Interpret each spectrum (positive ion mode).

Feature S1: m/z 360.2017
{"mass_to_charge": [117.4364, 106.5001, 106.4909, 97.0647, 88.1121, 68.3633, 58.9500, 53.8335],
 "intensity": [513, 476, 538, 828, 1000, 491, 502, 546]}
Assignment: Ion formula probably C17H30NO7+. This scan alone may not settle the call. Some main peaks are unassigned, so the spectrum may be mixed. The spectrum may be mixed. Observed at 27.5 min. CE 30.

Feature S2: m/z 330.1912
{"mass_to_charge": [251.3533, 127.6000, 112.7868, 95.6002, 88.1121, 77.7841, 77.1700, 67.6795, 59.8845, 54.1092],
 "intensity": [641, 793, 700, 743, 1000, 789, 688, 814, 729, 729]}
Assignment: Ion formula probably C16H28NO6+. This scan alone may not settle the call. Some main peaks are unassigned, so the spectrum may be mixed. The spectrum may be mixed. Observed at 27.5 min. CE 30.

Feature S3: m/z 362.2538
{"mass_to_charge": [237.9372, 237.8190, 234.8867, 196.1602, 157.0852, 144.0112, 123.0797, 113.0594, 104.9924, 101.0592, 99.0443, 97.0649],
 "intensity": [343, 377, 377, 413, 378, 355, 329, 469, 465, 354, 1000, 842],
 "annotation": ["", "", "", "", "C8H13O3+", "", "C8H11O+", "C6H9O2+", "", "C5H9O2+", "C5H7O2+", "C6H9O+"]}
Assignment: Ion formula probably C18H36NO6+. The spectrum may be mixed. Observed at 27.5 min. CE 30.

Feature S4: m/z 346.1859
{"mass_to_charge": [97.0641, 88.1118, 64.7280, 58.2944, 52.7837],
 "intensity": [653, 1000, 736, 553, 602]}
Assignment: Ion formula probably C16H28NO7+. This scan alone may not settle the call. Some main peaks are unassigned, so the spectrum may be mixed. The spectrum may be mixed. Observed at 27.5 min. CE 30.

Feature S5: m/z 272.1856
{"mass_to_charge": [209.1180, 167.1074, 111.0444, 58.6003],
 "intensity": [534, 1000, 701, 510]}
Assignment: Composition C14H26NO4+; not identified further. This scan alone may not settle the call. The spectrum may be mixed. Observed at 27.5 min. CE 30.

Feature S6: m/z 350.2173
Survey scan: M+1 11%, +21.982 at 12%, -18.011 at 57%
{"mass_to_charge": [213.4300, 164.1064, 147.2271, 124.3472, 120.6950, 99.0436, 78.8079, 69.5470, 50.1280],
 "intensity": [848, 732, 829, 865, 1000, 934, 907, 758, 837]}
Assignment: Composition C16H32NO7+; not identified further. This scan alone may not settle the call. Some main peaks are unassigned, so the spectrum may be mixed. Observed at 27.5 min. CE 30.

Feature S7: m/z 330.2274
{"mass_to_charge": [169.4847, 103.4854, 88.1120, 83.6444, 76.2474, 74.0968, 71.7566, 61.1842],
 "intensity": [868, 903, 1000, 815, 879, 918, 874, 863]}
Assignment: Composition C17H32NO5+; not identified further. This scan alone may not settle the call. Some main peaks are unassigned, so the spectrum may be mixed. The spectrum may be mixed. Observed at 27.5 min. CE 30.

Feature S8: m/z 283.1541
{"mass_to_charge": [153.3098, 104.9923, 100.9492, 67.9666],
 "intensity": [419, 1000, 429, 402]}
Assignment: Ion formula probably C15H23O5+. Another ion of the same compound would help confirm this. Some main peaks are unassigned, so the spectrum may be mixed. The spectrum may be mixed. Observed at 27.5 min. CE 30.

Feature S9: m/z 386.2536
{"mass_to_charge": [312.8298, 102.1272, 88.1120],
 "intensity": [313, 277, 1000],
 "annotation": ["", "C6H16N+", "C5H14N+"]}
Assignment: Ion formula probably C20H36NO6+. This scan alone may not settle the call. The spectrum may be mixed. Observed at 27.5 min. CE 30.

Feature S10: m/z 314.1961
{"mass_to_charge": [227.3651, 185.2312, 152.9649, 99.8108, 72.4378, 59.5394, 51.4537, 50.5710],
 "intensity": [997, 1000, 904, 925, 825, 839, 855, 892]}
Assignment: Ion formula probably C16H28NO5+. This scan alone may not settle the call. Some main peaks are unassigned, so the spectrum may be mixed. The spectrum may be mixed. Observed at 27.5 min. CE 30.

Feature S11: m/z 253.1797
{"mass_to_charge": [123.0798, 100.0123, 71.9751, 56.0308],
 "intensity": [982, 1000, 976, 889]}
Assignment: Ion formula probably C15H25O3+. Some main peaks are unassigned, so the spectrum may be mixed. The spectrum may be mixed. Observed at 27.5 min. CE 30.

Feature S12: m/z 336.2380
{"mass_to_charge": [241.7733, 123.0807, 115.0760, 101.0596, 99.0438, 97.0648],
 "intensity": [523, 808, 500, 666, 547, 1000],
 "annotation": ["", "C8H11O+", "C6H11O2+", "C5H9O2+", "C5H7O2+", "C6H9O+"]}
Assignment: Ion formula probably C16H34NO6+. The spectrum may be mixed. Observed at 27.5 min. CE 30.

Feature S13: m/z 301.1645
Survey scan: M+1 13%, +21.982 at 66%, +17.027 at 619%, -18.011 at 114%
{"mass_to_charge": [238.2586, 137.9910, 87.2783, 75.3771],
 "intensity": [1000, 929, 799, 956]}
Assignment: Ion formula probably C15H25O6+. This scan alone may not settle the call. Some main peaks are unassigned, so the spectrum may be mixed. Observed at 27.5 min. CE 30.

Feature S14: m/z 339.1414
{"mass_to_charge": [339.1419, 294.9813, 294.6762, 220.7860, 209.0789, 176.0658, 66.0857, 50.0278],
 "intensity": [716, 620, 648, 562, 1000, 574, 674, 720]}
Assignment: Composition C15H24NaO7+; not identified further. Another ion of the same compound would help confirm this. Some main peaks are unassigned, so the spectrum may be mixed. The spectrum may be mixed. Observed at 27.5 min. CE 30.

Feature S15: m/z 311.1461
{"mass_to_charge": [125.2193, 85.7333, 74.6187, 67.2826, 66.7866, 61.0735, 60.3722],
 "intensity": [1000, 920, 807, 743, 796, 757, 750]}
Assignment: Ion formula probably C14H24NaO6+. Another ion of the same compound would help confirm this. Some main peaks are unassigned, so the spectrum may be mixed. The spectrum may be mixed. Observed at 27.5 min. CE 30.

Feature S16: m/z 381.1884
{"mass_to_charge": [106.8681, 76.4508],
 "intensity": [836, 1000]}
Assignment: Ion formula probably C18H30NaO7+. Another ion of the same compound would help confirm this. Some main peaks are unassigned, so the spectrum may be mixed. The spectrum may be mixed. Observed at 27.5 min. CE 30.

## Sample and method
Organism or sample type: Caenorhabditis elegans
Instrument: Thermo Orbitrap ID-X Tribrid
Medium: NGM plates with OP50, 51 mM NaCl
Method: positive mode lipidomics, C18
Material: whole worms (day 1 adults)
Genotype: osm-8(dr170) mutant
Time: day 1 adult
Run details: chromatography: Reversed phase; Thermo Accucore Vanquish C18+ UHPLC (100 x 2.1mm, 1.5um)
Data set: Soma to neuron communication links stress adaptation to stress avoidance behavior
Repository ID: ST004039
